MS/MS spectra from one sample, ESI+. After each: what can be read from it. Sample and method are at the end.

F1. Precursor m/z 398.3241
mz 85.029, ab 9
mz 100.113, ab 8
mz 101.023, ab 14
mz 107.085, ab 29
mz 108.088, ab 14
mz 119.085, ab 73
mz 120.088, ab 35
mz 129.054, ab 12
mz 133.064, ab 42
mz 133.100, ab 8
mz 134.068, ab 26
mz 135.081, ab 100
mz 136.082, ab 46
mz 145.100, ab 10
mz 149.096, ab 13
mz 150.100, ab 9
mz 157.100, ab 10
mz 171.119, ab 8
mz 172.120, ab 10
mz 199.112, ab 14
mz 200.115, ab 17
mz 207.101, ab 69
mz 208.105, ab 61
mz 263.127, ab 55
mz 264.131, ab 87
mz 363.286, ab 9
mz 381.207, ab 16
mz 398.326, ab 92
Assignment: Best ion formula, uncertain: C23H44NO4+. Eluted at 1.1 min.

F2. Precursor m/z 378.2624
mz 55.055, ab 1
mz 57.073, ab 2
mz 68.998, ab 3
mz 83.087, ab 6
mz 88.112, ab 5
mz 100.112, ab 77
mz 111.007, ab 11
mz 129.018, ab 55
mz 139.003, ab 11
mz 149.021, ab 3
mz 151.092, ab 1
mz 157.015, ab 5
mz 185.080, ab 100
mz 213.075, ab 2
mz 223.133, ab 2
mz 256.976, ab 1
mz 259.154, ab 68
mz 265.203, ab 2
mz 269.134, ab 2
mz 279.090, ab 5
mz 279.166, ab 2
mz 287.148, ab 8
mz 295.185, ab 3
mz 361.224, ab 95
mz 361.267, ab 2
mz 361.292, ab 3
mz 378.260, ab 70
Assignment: By mass alone: 100.112 C6H14N+, 88.112 C5H14N+. Eluted at 1.1 min.

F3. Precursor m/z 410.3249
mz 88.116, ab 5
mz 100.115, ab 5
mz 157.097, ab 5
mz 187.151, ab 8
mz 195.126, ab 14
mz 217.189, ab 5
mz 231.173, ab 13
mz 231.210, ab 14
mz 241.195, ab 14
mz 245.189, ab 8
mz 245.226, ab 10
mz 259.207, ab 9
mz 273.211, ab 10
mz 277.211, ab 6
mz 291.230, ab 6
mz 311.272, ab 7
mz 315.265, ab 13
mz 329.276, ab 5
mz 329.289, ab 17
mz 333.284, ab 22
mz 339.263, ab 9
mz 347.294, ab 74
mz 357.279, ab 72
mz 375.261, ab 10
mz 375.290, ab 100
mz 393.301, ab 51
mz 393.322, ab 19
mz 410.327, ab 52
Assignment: Likely formula C24H40O4 ([M+NH4]+, ion C24H44NO4+). Eluted at 1.1 min.
Peaks: 410.327 = precursor; 393.322 = C24H43NO3+•; 393.301 = C24H41O4+ (loss of NH3); 375.290 = C24H39O3+ (loss of H2O + NH3); 357.279 = C24H37O2+ (loss of 2 H2O + NH3); 347.294 = C23H39O2+ (loss of CH5NO2); 245.226 = C18H29+; 231.210 = C17H27+; 195.126 = C11H17NO2+•

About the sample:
Organism or sample type: Homo sapiens
This injection: method: reversed-phase LC-MS, positive mode, QTOF; material: plasma; clinical group: scleroderma with PAH; treatment: peak exercise
Study: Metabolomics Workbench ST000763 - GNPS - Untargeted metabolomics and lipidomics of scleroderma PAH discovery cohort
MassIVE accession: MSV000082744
